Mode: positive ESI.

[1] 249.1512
91.0554 32 C7H7+
105.0706 19 C8H9+
116.0620 11
119.0859 15 C9H11+
129.0712 13 C10H9+
131.0864 45 C10H11+
132.0928 10
145.1023 12 C11H13+
159.0820 38 C11H11O+ (loss of C4H10O2)
177.0925 100 C11H13O2+ (loss of C4H8O)
178.0962 15
213.1293 10 C15H17O+ (loss of 2 H2O)
231.1405 12 C15H19O2+ (loss of H2O)
249.1501 36 precursor
Result: Tentative composition C15H21O3+. This scan alone may not settle the call. (p = 0.73). RT 3.6 min.

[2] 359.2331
72.0821 15 C4H10N+
86.0978 100 C5H12N+
110.0732 32
120.0823 29 C8H10N+
121.1018 14 C9H13+
132.1030 24 C6H14NO2+
138.0908 14 C8H12NO+
141.1018 29 C7H13N2O+
143.1201 17
155.1189 47 C8H15N2O+
183.1129 30 C9H15N2O2+
200.1406 53 C9H18N3O2+
201.1264 15 C14H17O+
289.1269 22
Result: Ion C16H31N4O5+, likely [M+H]+ of C16H30N4O5; structure open. This scan alone may not settle the call. (p = 0.72). RT 3.2 min.

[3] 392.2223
86.0975 24 C5H12N+
98.0974 77 C6H12N+
99.1007 10
110.0724 7 C5H8N3+
120.0818 19 C8H10N+
136.0765 14 C8H10NO+
155.1178 19 C8H15N2O+
166.0885 13
171.1508 41 C9H19N2O+
172.1549 6
181.1351 9 C10H17N2O+
199.1458 100 C10H19N2O2+
200.1489 10
227.1402 7 C11H19N2O3+
Result: Tentative composition C20H30N3O5+. (p = 0.62). RT 3.3 min.

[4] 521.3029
86.0974 18 C5H12N+
100.0767 13 C5H10NO+
116.0717 53 C5H10NO2+
118.0871 97 C5H12NO2+
120.0818 55 C8H10N+
211.1458 56 C11H19N2O2+
229.1575 26
231.1731 100
232.1756 13
239.1415 29
257.1528 12
259.1686 32
263.1414 68
406.2392 16
Result: Ion C26H41N4O7+, likely [M+H]+ of C26H40N4O7; structure open. This scan alone may not settle the call. (p = 0.82). RT 3.6 min.

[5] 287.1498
79.0550 5 C6H7+
93.0711 5 C7H9+
111.0799 5
120.0836 5
130.0641 11
136.0736 6
158.0607 23
160.0793 6
215.1279 67
216.1334 5
225.0916 5
239.1580 5
243.1509 6
287.1494 100 precursor
Result: Tentative composition C12H24NaO6+. This scan alone may not settle the call. (p = 0.85). RT 3.5 min.

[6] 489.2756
86.0977 13 C5H12N+
98.0982 10 C6H12N+
116.0713 30 C5H10NO2+
120.0817 30 C8H10N+
121.0851 6
129.1029 9 C6H13N2O+
130.0870 6 C6H12NO2+
145.0616 100 C5H9N2O3+
171.1513 19 C9H19N2O+
199.1454 82 C10H19N2O2+
200.1480 12
227.1411 26
231.1368 14
263.1418 17
Result: Tentative composition C25H37N4O6+. (p = 0.64). RT 3.5 min.

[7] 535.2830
86.0976 15 C5H12N+
116.0718 39 C5H10NO2+
120.0819 37 C8H10N+
130.0883 8 C6H12NO2+
132.0669 51 C5H10NO3+
159.0787 6
225.1614 30
243.1721 12
245.1521 100
246.1557 12
253.1575 17
263.1412 62
264.1445 8
273.1472 31
Result: Tentative composition C26H39N4O8+. This scan alone may not settle the call. (p = 0.80). RT 3.6 min.

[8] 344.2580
70.0682 4
72.0825 19 C4H10N+
86.0977 100 C5H12N+
87.0999 4
110.0721 8 C5H8N3+
120.0838 6
132.1028 9 C6H14NO2+
183.1517 5
185.1662 66 C10H21N2O+
186.1693 6
213.1600 5 C11H21N2O2+
216.1765 6 C15H22N+
231.1736 13 C16H23O+
245.1873 9 C12H25N2O3+ (loss of C5H9NO)
Result: Tentatively Val-Leu-Ile, CCC(C)C(NC(=O)C(CC(C)C)NC(=O)C(N)C(C)C)C(=O)O or a related isomer (C17H33N3O4, [M+H]+). Class: Polypeptides. (p = 0.51). RT 3.4 min.
Possible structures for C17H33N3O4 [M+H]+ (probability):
- Val-Ile-Ile, CCC(C)C(NC(=O)C(NC(=O)C(N)C(C)C)C(C)CC)C(=O)O (0.06)
- Val-Ile-Leu, CCC(C)C(NC(=O)C(N)C(C)C)C(=O)NC(CC(C)C)C(=O)O (0.04)
- Val-Leu-Ile, CCC(C)C(NC(=O)C(CC(C)C)NC(=O)C(N)C(C)C)C(=O)O (0.03)
- not listed (0.87)

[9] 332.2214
84.0812 21 C5H10N+
86.0978 74 C5H12N+
110.0718 46 C5H8N3+
120.0814 37 C8H10N+
123.0810 12 C8H11O+
128.1079 10 C7H14NO+
129.1043 12 C6H13N2O+
153.0535 12
157.1310 11
172.0974 12 C8H14NO3+
173.1297 100 C8H17N2O2+
174.1314 22
203.0996 14
221.1073 10
Result: Ion C15H30N3O5+, likely [M+H]+ of C15H29N3O5; structure open. This scan alone may not settle the call. (p = 0.78). RT 3.2 min.

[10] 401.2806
72.0819 6 C4H10N+
86.0976 15 C5H12N+
101.0724 7 C4H9N2O+
110.0723 4
132.1031 6 C6H14NO2+
142.1234 11 C8H16NO+
143.1190 19 C7H15N2O+
171.1138 12 C8H15N2O2+
173.1278 3
187.1454 100 C9H19N2O2+
188.1491 6
189.1250 4 C8H17N2O3+
215.1418 7
231.1707 3
Result: Tentative composition C19H37N4O5+. (p = 0.69). RT 3.3 min.

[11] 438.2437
119.0501 8 C8H7O+
147.0453 100 C9H7O2+
148.0485 11
203.1196 7 C12H15N2O+
204.1038 77 C12H14NO2+
205.1065 11
218.1196 4
221.1299 6 C12H17N2O2+
274.1938 4
275.1777 18
276.1818 4
292.2048 33
293.2064 7
438.2433 7 precursor
Result: Tentatively Dicoumaroyl Spermidine, O=C(C=Cc1ccc(O)cc1)NCCCCNCCCNC(=O)C=Cc1ccc(O)cc1 (C25H31N3O4, [M+H]+). (p = 0.52). RT 3.5 min.
Possible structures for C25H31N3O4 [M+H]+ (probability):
- Dicoumaroyl Spermidine, O=C(C=Cc1ccc(O)cc1)NCCCCNCCCNC(=O)C=Cc1ccc(O)cc1 (0.52)
- O=C1CC(c2ccc(O)cc2)NCCCN(C(=O)C=Cc2ccc(O)cc2)CCCCN1 (0.09)
- O=C1CC(c2ccc(O)cc2)NCCCCN(C(=O)C=Cc2ccc(O)cc2)CCCN1 (in silico) (0.03)
- not listed (0.36)

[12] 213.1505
79.0556 20 C6H7+
81.0714 5 C6H9+
91.0551 11 C7H7+
93.0711 39 C7H9+
95.0506 4 C6H7O+
97.0663 6 C6H9O+
105.0707 7 C8H9+
107.0866 20 C8H11+
131.0863 5 C10H11+ (loss of C2H10O3)
133.1027 13 C10H13+ (loss of C2H8O3)
135.1182 100 C10H15+ (loss of C2H6O3)
136.1218 8
149.1331 5 C11H17+ (loss of CH2O2 + H2O)
151.1142 4
Result: Tentative composition C12H21O3+. This scan alone may not settle the call. (p = 0.81). RT 3.2 min.
Possible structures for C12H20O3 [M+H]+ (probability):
- Dihydrojasmonic Acid, CCCCCC1C(=O)CCC1CC(=O)O (0.14)
- not listed (0.86)

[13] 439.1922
129.1038 14 C6H13N2O+
147.0449 29 C9H7O2+
173.1302 16 C8H17N2O2+
201.0572 100
202.0598 16
206.1188 10 C12H16NO2+
256.0632 55 C14H10NO4+
257.0649 10
291.0697 15
298.1090 17 C17H16NO4+
323.0951 77
324.0976 18
422.1656 27
439.1913 27 precursor
Result: Ion C24H27N2O6+, likely [M+H]+ of C24H26N2O6; structure open. (p = 0.83). RT 3.4 min.

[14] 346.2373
72.0820 8 C4H10N+
74.0599 11 C3H8NO+
84.0811 10 C5H10N+
86.0983 100 C5H12N+
120.0826 16 C8H10N+
131.0862 7 C10H11+
132.1031 26 C6H14NO2+
142.1232 25 C8H16NO+
169.1331 8 C9H17N2O+
177.0573 9
187.1451 37 C9H19N2O2+
215.1418 8
233.1532 28 C15H21O2+
265.0899 12
Result: Ion C16H32N3O5+, likely [M+H]+ of C16H31N3O5; structure open. Class: Polypeptides. This scan alone may not settle the call. (p = 0.88). RT 3.3 min.

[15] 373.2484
86.0978 100 C5H12N+
110.0719 16 C5H8N3+
116.0709 22 C5H10NO2+
120.0834 60
132.1025 31 C6H14NO2+
143.1185 13 C7H15N2O+
157.1358 36
159.0933 19 C10H11N2+
197.1292 19 C10H17N2O2+
215.1422 16 C15H19O+
233.1643 17 C14H21N2O+
243.1339 27 C11H19N2O4+
252.1399 17
271.1251 17
Result: Ion C17H33N4O5+, likely [M+H]+ of C17H32N4O5; structure open. This scan alone may not settle the call. (p = 0.78). RT 3.3 min.

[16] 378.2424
72.0817 17 C4H10N+
86.0974 100 C5H12N+
110.0721 19 C5H8N3+
120.0820 60 C8H10N+
147.1158 14 C11H15+
159.0917 10 C10H11N2+
166.0869 18 C9H12NO2+
170.0615 10 C11H8NO+
172.1167 26
185.1664 83 C10H21N2O+
213.1616 15
217.1370 24
229.1572 15
265.1577 15
Result: Tentatively Val-Ile-Phe, CCC(C)C(NC(=O)C(N)C(C)C)C(=O)NC(Cc1ccccc1)C(=O)O or a related isomer (C20H31N3O4, [M+H]+). This scan alone may not settle the call. (p = 0.50). RT 3.5 min.
Possible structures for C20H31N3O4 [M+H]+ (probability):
- Val-Leu-Phe, CC(C)CC(NC(=O)C(N)C(C)C)C(=O)NC(Cc1ccccc1)C(=O)O (0.15)
- Val-Ile-Phe, CCC(C)C(NC(=O)C(N)C(C)C)C(=O)NC(Cc1ccccc1)C(=O)O (0.06)
- not listed (0.79)

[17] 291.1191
110.0715 10
129.0702 7 C10H9+
130.0670 19
144.0821 61 C10H10N+
146.0614 17 C9H8NO+
155.0746 13
156.0820 21 C11H10N+
162.0558 9 C9H8NO2+
167.0760 8
168.0812 11 C12H10N+
170.0982 100
182.0979 7
188.0726 12
243.1171 10
Result: Ion C15H19N2O2S+, likely [M+H]+ of C15H18N2O2S; structure open. (p = 0.86). RT 3.4 min.
Possible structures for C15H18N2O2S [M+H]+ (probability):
- CSCCC1NC(C(=O)O)Cc2c1[nH]c1ccccc21 (in silico) (0.18)
- not listed (0.82)

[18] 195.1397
77.0398 8 C6H5+
79.0559 18 C6H7+
81.0714 8 C6H9+
91.0558 16 C7H7+
93.0710 29 C7H9+
97.0660 5 C6H9O+ (loss of C6H10O)
105.0707 12 C8H9+ (loss of C4H10O2)
107.0493 9 C7H7O+ (loss of C5H12O)
107.0870 19 C8H11+ (loss of C4H8O2)
133.0686 4
133.1011 12 C10H13+ (loss of C2H6O2)
135.0447 13
135.1182 100 C10H15+ (loss of C2H4O2)
136.1214 6
Result: Tentative composition C12H19O2+. This scan alone may not settle the call. (p = 0.52). RT 3.2 min.
Possible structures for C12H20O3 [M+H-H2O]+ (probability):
- CC(=O)OC1CC(C(C)(C)O)CC=C1C (0.09)
- (2-hydroxy-2-methyl-5-prop-1-en-2-ylcyclohexyl) acetate, C=C(C)C1CCC(C)(O)C(OC(C)=O)C1 (0.06)
- not listed (0.85)

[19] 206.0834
105.0702 5 C8H9+
115.0557 4 C9H7+ (loss of C2H5NO3)
118.0686 8
128.0502 55 C9H6N+ (loss of C2H6O3)
129.0526 5
132.0473 14
144.0808 5 C10H10N+ (loss of CH2O3)
145.1013 7
146.0614 100 C9H8NO+ (loss of C2H4O2)
147.0657 7
162.0558 5 C9H8NO2+ (loss of C2H4O)
177.0570 3
Result: Tentatively Methyl oxindole-3-acetate, COC(=O)CC1C(=O)Nc2ccccc21 (C11H11NO3, [M+H]+). (p = 0.69). RT 3.6 min.
Possible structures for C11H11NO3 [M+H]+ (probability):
- Methyl oxindole-3-acetate, COC(=O)CC1C(=O)Nc2ccccc21 (0.69)
- 2-(4-oxo-2,3-dihydro-1H-quinolin-2-yl)acetic acid, O=C(O)CC1CC(=O)c2ccccc2N1 (0.04)
- not listed (0.27)

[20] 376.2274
70.0661 23 C4H8N+
86.0983 10 C5H12N+
104.0539 7
120.0822 100 C8H10N+
121.0850 5
132.1032 5 C6H14NO2+
172.1178 22
183.1495 10 C10H19N2O+
217.1397 22
219.1513 15 C13H19N2O+
229.1554 6 C11H21N2O3+
263.1416 63
264.1453 8
279.1708 8 C15H23N2O3+ (loss of C5H7NO)
Result: Ion C20H30N3O4+, likely [M+H]+ of C20H29N3O4; structure open. (p = 0.73). RT 3.6 min.

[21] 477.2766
86.0976 5 C5H12N+
101.0717 4 C4H9N2O+
116.0718 36 C5H10NO2+
120.0820 41 C8H10N+
121.0851 4
142.1243 5 C8H16NO+
187.1459 100 C9H19N2O2+
188.1489 11
215.1411 27
216.1442 3
263.1417 29 C14H19N2O3+
264.1451 4
Result: Tentative composition C24H37N4O6+. This scan alone may not settle the call. (p = 0.62). RT 3.6 min.

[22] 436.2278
120.0816 20 C8H10N+
146.0369 16
147.0454 12 C9H7O2+
204.1036 12 C12H14NO2+
263.0722 12 C17H11O3+
265.0894 14 C17H13O3+
290.0842 17 C18H12NO3+
291.0676 44 C18H11O4+
320.1333 13
348.1267 100 C21H18NO4+ (loss of C4H12N2)
349.1301 24
419.2021 42
420.2042 13
436.2266 59 precursor
Result: Ion C25H30N3O4+, likely [M+H]+ of C25H29N3O4; structure open. (p = 0.84). RT 3.5 min.
Possible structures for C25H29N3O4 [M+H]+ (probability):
- Cadabicine, O=C1C=Cc2ccc(O)c(c2)Oc2ccc(cc2)C=CC(=O)NCCCNCCCCN1 (0.18)
- O=C1C=Cc2ccc(cc2)Oc2cc(ccc2O)C=CC(=O)NCCCNCCCCN1 (in silico) (0.08)
- not listed (0.74)

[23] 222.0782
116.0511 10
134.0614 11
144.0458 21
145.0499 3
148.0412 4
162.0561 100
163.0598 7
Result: Ion C8H16NO4S+, likely [M+H]+ of C8H15NO4S; structure open. Much of the strong signal is not assigned to this ion. RT 3.2 min.

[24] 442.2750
72.0819 6 C4H10N+
107.0496 14 C7H7O+
112.1135 3
149.0607 6 C9H9O2+
205.1355 17 C12H17N2O+
206.1196 100 C12H16NO2+
207.1225 14
220.1368 8
223.1464 4
276.2087 8 C16H26N3O+
277.1942 12
294.2200 8
425.2490 6 C25H33N2O4+ (loss of NH3)
442.2750 25 precursor
Result: Ion C25H36N3O4+, likely [M+H]+ of C25H35N3O4; structure open. Class: Phenols. (p = 0.87). RT 3.3 min.
Possible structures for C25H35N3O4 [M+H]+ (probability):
- NCCCCN(CCCNC(=O)CCc1ccc(O)cc1)C(=O)CCc1ccc(O)cc1 (in silico) (0.11)
- O=C(CCc1ccc(O)cc1)NCCCCNCCCNC(=O)CCc1ccc(O)cc1 (in silico) (0.05)
- not listed (0.84)

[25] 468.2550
86.0975 9 C5H12N+
110.0724 9 C5H8N3+
145.0302 30 C9H5O2+
147.0458 52 C9H7O2+
177.0561 100 C10H9O3+
178.0598 18
204.1048 38
234.1144 45 C13H16NO3+
275.1793 14 C21H23+
292.2042 23
305.1882 12
322.2164 22
465.2733 9
468.2556 18
Result: Ion C26H34N3O5+, likely [M+H]+ of C26H33N3O5; structure open. This scan alone may not settle the call. (p = 0.75). RT 3.5 min.
Possible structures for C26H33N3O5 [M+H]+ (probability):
- COc1cc(C=CC(=O)NCCCNCCCCNC(=O)C=Cc2ccc(O)cc2)ccc1O (0.07)
- COc1cc(C=CC(=O)NCCCCNCCCNC(=O)C=Cc2ccc(O)cc2)ccc1O (0.05)
- COc1cc(C=CC(=O)NCCCN(CCCCN)C(=O)C=Cc2ccc(O)cc2)ccc1O (0.05)
- COc1cc(C=CC(=O)N(CCCN)CCCCNC(=O)C=Cc2ccc(O)cc2)ccc1O (0.04)
- COc1cc(C=CC(=O)N(CCCCN)CCCNC(=O)C=Cc2ccc(O)cc2)ccc1O (0.04)
- not listed (0.75)

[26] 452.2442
86.0981 10 C5H12N+
100.0767 33 C5H10NO+
120.0828 7 C8H10N+
145.0983 4
146.0824 100 C6H12NO3+
147.0846 7
156.0682 6
166.0875 4
173.0925 4
213.1614 7 C11H21N2O2+
229.1553 5 C11H21N2O3+
241.1572 6
259.1676 22
279.1738 3
Result: Ion C22H34N3O7+, likely [M+H]+ of C22H33N3O7; structure open. (p = 0.87). RT 3.5 min.

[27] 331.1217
86.0962 6
121.0655 11 C8H9O+
123.0454 42 C7H7O2+
124.0768 12
128.0722 6
149.0607 100 C9H9O2+
150.0644 7
152.0723 64
161.0612 43 C10H9O2+
165.0561 9 C9H9O3+
170.0821 21
240.1584 6
280.0745 6
295.0984 10 C18H15O4+ (loss of 2 H2O)
Result: Tentative composition C18H19O6+. This scan alone may not settle the call. (p = 0.70). RT 3.4 min.

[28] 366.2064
86.0976 7 C5H12N+
105.0723 6
110.0733 6
116.0731 4
120.0820 100 C8H10N+
121.0837 11
136.0773 11 C8H10NO+
144.0814 13 C10H10N+
162.0921 33 C10H12NO+
163.0951 6
192.0658 4 C10H10NO3+
207.1151 93
208.1181 11
364.2145 14
Result: Ion C18H28N3O5+, likely [M+H]+ of C18H27N3O5; structure open. (p = 0.97). RT 3.4 min.
Possible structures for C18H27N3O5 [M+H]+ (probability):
- Ser-Phe-Leu, CC(C)CC(NC(=O)C(Cc1ccccc1)NC(=O)C(N)CO)C(=O)O (0.23)
- Ser-Phe-Ile, CCC(C)C(NC(=O)C(Cc1ccccc1)NC(=O)C(N)CO)C(=O)O (0.15)
- not listed (0.62)

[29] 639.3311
116.0717 39 C5H10NO2+
120.0816 27 C8H10N+
218.1045 29 C9H16NO5+
236.1154 25
263.1417 100
265.1574 41
279.1371 29
293.1526 34
295.1682 58
313.1792 65
323.1633 46
331.1903 45
341.1746 34
470.2339 22
Result: Ion C30H47N4O11+, likely [M+H]+ of C30H46N4O11; structure open. This scan alone may not settle the call. (p = 0.72). RT 3.5 min.
Possible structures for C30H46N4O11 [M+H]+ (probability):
- CC(C)CC(NC(=O)C(NCC(=O)C(O)C(O)C(O)CO)C(C)O)C(=O)NC(Cc1ccccc1)C(=O)N1CCCC1C(=O)O (in silico) (0.13)
- not listed (0.87)

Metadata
Species: Mus musculus
Instrument: maXis
Preparation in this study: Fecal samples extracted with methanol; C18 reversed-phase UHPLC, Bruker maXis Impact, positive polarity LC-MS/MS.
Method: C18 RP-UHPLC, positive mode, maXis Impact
Material: feces
Extract: methanol
Title: SEED Mouse Fecal
Tags: mouse, fecal, SEED
